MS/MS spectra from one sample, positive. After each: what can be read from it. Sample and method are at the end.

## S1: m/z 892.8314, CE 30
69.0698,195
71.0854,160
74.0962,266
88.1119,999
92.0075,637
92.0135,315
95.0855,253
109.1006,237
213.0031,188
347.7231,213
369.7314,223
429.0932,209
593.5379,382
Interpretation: Ion formula probably C56H110NO6+. Likely class: Glycerolipids. Elutes at 1573 s.
Peaks: 69.0698 = C5H9+ | 71.0854 = C5H11+ | 95.0855 = C7H11+ | 109.1006 = C8H13+

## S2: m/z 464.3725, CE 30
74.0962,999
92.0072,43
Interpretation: Ion formula probably C28H50NO4+. Likely class: Steroids and steroid derivatives. Elutes at 1569 s.
Peaks: 74.0962 = C4H12N+

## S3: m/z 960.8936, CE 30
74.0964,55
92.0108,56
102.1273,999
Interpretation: Ion formula probably C61H118NO6+. Elutes at 1567 s.

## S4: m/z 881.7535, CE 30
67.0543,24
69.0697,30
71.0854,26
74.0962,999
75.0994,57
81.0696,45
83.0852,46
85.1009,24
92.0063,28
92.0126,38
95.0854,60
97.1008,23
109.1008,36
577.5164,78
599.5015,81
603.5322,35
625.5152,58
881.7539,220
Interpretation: The ion is C55H102NaO6+. Another ion of the same compound would help confirm this. Some main peaks are unassigned, so the spectrum may be mixed. Elutes at 1567 s.

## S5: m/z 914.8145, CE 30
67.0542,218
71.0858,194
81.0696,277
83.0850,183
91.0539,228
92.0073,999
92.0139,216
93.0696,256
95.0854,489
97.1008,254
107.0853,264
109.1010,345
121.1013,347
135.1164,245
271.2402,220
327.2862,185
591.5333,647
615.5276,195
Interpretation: The ion is C58H108NO6+. Likely class: Glycerolipids. Elutes at 1572 s.
Peaks: 67.0542 = C5H7+ | 71.0858 = C5H11+ | 81.0696 = C6H9+ | 83.0850 = C6H11+ | 91.0539 = C7H7+ | 93.0696 = C7H9+ | 95.0854 = C7H11+ | 97.1008 = C7H13+ | 107.0853 = C8H11+ | 109.1010 = C8H13+ | 121.1013 = C9H13+ | 135.1164 = C10H15+ | 591.5333 = C38H71O4+

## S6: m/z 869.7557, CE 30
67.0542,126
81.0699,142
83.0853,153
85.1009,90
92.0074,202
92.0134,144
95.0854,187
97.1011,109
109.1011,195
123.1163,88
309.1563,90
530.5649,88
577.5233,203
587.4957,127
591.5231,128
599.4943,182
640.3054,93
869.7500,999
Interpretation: The ion is C54H102NaO6+. This scan alone may not settle the call. Elutes at 1577 s.

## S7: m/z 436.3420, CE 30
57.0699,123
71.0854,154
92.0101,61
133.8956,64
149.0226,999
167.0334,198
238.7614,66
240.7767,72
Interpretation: Likely formula C26H42O4 ([M+NH4]+, ion C26H46NO4+). Likely class: Benzene and substituted derivatives. Elutes at 1567 s.
Peaks: 57.0699 = C4H9+ | 71.0854 = C5H11+ | 149.0226 = C8H5O3+ | 167.0334 = C8H7O4+
Candidates for C26H42O4 [M+NH4]+, with the chance of each: Dinonyl phthalate, CCCCCCCCCOC(=O)c1ccccc1C(=O)OCCCCCCCCC 0.11 | Octyl decyl phthalate, CCCCCCCCCCOC(=O)c1ccccc1C(=O)OCCCCCCCC 0.05 | 1-O-heptyl 2-O-undecyl benzene-1,2-dicarboxylate, CCCCCCCCCCCOC(=O)c1ccccc1C(=O)OCCCCCCC 0.04 | bis(2-ethylheptyl) benzene-1,2-dicarboxylate, CCCCCC(CC)COC(=O)c1ccccc1C(=O)OCC(CC)CCCCC 0.03 | other 0.77

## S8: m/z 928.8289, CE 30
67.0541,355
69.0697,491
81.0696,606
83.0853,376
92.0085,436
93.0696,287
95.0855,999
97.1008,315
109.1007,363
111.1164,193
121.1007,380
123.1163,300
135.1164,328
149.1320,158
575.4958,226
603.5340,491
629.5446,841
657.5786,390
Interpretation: Ion formula probably C57H111NNaO6+. Another ion of the same compound would help confirm this. Elutes at 1569 s.
Peaks: 67.0541 = C5H7+ | 69.0697 = C5H9+ | 81.0696 = C6H9+ | 83.0853 = C6H11+ | 93.0696 = C7H9+ | 95.0855 = C7H11+ | 97.1008 = C7H13+ | 109.1007 = C8H13+ | 111.1164 = C8H15+ | 121.1007 = C9H13+ | 123.1163 = C9H15+ | 135.1164 = C10H15+ | 149.1320 = C11H17+ | 603.5340 = C39H71O4+ | 629.5446 = C39H74NaO4+ | 657.5786 = C41H78NaO4+

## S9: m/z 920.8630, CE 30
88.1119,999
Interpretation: Ion formula probably C58H114NO6+. Likely class: Glycerolipids. Elutes at 1566 s.

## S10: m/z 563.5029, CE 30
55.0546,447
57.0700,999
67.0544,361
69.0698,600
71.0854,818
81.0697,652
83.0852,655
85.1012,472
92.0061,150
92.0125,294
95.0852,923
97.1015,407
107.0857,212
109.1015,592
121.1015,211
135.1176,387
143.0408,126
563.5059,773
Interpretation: Tentative formulas, best first: C36H67O4+ (67% of fragment height). Assuming C36H67O4+: assigned ions: 121.1015 C9H13+, 109.1015 C8H13+, 107.0857 C8H11+, 97.1015 C7H13+, 95.0852 C7H11+, 85.1012 C6H13+, 83.0852 C6H11+, 81.0697 C6H9+, 71.0854 C5H11+, 69.0698 C5H9+, 67.0544 C5H7+, 57.0700 C4H9+, 55.0546 C4H7+. Elutes at 1575 s.

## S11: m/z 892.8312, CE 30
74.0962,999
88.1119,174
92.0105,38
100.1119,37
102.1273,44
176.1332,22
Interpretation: Ion formula probably C56H110NO6+. Likely class: Glycerolipids. Elutes at 1562 s.

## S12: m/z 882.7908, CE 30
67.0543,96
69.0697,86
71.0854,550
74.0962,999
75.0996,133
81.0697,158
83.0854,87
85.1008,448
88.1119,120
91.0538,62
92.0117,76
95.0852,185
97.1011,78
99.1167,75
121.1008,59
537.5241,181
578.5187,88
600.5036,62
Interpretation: Ion formula probably C57H104NO5+. Likely class: Glycerolipids. This scan alone may not settle the call. The spectrum may be mixed. Elutes at 1566 s.
Peaks: 67.0543 = C5H7+ | 69.0697 = C5H9+ | 71.0854 = C5H11+ | 81.0697 = C6H9+ | 83.0854 = C6H11+ | 85.1008 = C6H13+ | 91.0538 = C7H7+ | 95.0852 = C7H11+ | 97.1011 = C7H13+ | 99.1167 = C7H15+ | 121.1008 = C9H13+ | 537.5241 = C35H69O3+

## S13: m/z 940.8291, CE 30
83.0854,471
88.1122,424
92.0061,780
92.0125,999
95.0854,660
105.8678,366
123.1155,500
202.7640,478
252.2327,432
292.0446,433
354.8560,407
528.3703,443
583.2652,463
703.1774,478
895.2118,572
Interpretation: Ion formula probably C60H110NO6+. This scan alone may not settle the call. Some main peaks are unassigned, so the spectrum may be mixed. Elutes at 1575 s.

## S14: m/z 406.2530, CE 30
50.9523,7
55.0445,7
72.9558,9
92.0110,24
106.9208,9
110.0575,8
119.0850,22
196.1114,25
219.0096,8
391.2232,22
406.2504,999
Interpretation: The ion is C30H32N+. This scan alone may not settle the call. Elutes at 1570 s.

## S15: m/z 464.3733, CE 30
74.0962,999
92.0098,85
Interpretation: Ion formula probably C28H50NO4+. Elutes at 1576 s.
Peaks: 74.0962 = C4H12N+

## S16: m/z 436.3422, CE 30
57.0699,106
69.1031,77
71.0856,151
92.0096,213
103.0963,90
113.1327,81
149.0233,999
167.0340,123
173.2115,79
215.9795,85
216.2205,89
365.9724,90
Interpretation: Likely formula C26H42O4 ([M+NH4]+, ion C26H46NO4+). Likely class: Benzene and substituted derivatives. Elutes at 1577 s.
Peaks: 57.0699 = C4H9+ | 71.0856 = C5H11+ | 113.1327 = C8H17+ | 149.0233 = C8H5O3+ | 167.0340 = C8H7O4+
Candidates for C26H42O4 [M+NH4]+, with the chance of each: Dinonyl phthalate, CCCCCCCCCOC(=O)c1ccccc1C(=O)OCCCCCCCCC 0.11 | Octyl decyl phthalate, CCCCCCCCCCOC(=O)c1ccccc1C(=O)OCCCCCCCC 0.05 | 1-O-heptyl 2-O-undecyl benzene-1,2-dicarboxylate, CCCCCCCCCCCOC(=O)c1ccccc1C(=O)OCCCCCCC 0.04 | bis(2-ethylheptyl) benzene-1,2-dicarboxylate, CCCCCC(CC)COC(=O)c1ccccc1C(=O)OCC(CC)CCCCC 0.03 | other 0.77

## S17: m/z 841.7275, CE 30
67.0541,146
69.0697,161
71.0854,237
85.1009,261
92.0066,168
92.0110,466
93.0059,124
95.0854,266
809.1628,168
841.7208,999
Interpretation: Ion formula probably C54H97O6+. Elutes at 1563 s.
Peaks: 67.0541 = C5H7+ | 69.0697 = C5H9+ | 71.0854 = C5H11+ | 85.1009 = C6H13+ | 95.0854 = C7H11+ | 841.7208 = C54H97O6+ (precursor)
Candidates for C54H96O6 [M+H]+, with the chance of each: CCCCCC(=O)OCC(CCCCC(=O)OC(CCC(C)(C)C)C1CCC2(C)C(CCC3C2CCC2(C)C(C(C)CCCC(C)C)CCC32)C1)COC(=O)CCCCC 0.27 | [3,5-di(hexadecanoyloxy)phenyl] hexadecanoate, CCCCCCCCCCCCCCCC(=O)Oc1cc(OC(=O)CCCCCCCCCCCCCCC)cc(OC(=O)CCCCCCCCCCCCCCC)c1 0.04 | other 0.69

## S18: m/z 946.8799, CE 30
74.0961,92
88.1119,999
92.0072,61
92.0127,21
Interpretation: Ion formula probably C60H116NO6+. Elutes at 1578 s.

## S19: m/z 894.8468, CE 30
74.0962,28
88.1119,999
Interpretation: Ion formula probably C56H112NO6+. Elutes at 1568 s.

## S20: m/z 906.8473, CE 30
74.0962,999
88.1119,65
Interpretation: Ion formula probably C57H112NO6+. Likely class: Glycerolipids. Elutes at 1566 s.

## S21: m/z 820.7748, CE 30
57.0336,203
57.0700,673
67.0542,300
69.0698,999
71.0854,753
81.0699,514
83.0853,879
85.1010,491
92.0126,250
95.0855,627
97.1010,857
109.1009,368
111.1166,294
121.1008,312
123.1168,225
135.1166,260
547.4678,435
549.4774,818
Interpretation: Ion formula probably C52H102NO5+. Elutes at 1574 s.
Peaks: 57.0336 = C3H5O+ | 57.0700 = C4H9+ | 67.0542 = C5H7+ | 69.0698 = C5H9+ | 71.0854 = C5H11+ | 81.0699 = C6H9+ | 83.0853 = C6H11+ | 85.1010 = C6H13+ | 95.0855 = C7H11+ | 97.1010 = C7H13+ | 109.1009 = C8H13+ | 111.1166 = C8H15+ | 121.1008 = C9H13+ | 123.1168 = C9H15+ | 135.1166 = C10H15+

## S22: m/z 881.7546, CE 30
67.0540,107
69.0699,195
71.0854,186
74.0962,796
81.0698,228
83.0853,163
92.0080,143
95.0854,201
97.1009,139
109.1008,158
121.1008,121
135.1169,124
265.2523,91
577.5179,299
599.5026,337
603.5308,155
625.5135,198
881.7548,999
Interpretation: The ion is C55H102NaO6+. Likely class: Glycerolipids. This scan alone may not settle the call. Elutes at 1574 s.
Peaks: 67.0540 = C5H7+ | 69.0699 = C5H9+ | 71.0854 = C5H11+ | 81.0698 = C6H9+ | 83.0853 = C6H11+ | 95.0854 = C7H11+ | 97.1009 = C7H13+ | 109.1008 = C8H13+ | 121.1008 = C9H13+ | 135.1169 = C10H15+ | 265.2523 = C18H33O+ | 577.5179 = C37H69O4+ | 599.5026 = C39H67O4+ | 603.5308 = C37H72NaO4+ | 625.5135 = C39H70NaO4+ | 881.7548 = C55H102NaO6+ (precursor)

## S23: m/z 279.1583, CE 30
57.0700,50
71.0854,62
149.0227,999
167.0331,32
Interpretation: [M+H]+ of C16H22O4; best candidate, uncertain: MEHP, CCCCC(CC)COC(=O)c1ccccc1C(=O)O. Likely class: Benzene and substituted derivatives. Elutes at 1569 s.
Peaks: 57.0700 = C4H9+ | 71.0854 = C5H11+ | 149.0227 = C8H5O3+
Candidates for C16H22O4 [M+H]+, with the chance of each: MEHP, CCCCC(CC)COC(=O)c1ccccc1C(=O)O 0.66 | Octyl hydrogen phthalate, CCCCCCCCOC(=O)c1ccccc1C(=O)O 0.04 | other 0.30

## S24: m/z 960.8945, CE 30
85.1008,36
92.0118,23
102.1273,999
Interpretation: Ion formula probably C61H118NO6+. Elutes at 1560 s.

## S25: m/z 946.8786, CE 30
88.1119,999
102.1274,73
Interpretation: Ion formula probably C60H116NO6+. This scan alone may not settle the call. Elutes at 1564 s.

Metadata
Source: Mus musculus
Instrument: Thermo Q Exactive Orbitrap
Preparation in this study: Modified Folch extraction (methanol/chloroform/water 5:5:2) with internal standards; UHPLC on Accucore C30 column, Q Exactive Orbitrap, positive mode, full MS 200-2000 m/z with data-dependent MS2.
Time: 96 h
Material: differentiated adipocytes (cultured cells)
Strain: 3T3-L1
Genotype: wild type
Dose: 100 uM
Treatment: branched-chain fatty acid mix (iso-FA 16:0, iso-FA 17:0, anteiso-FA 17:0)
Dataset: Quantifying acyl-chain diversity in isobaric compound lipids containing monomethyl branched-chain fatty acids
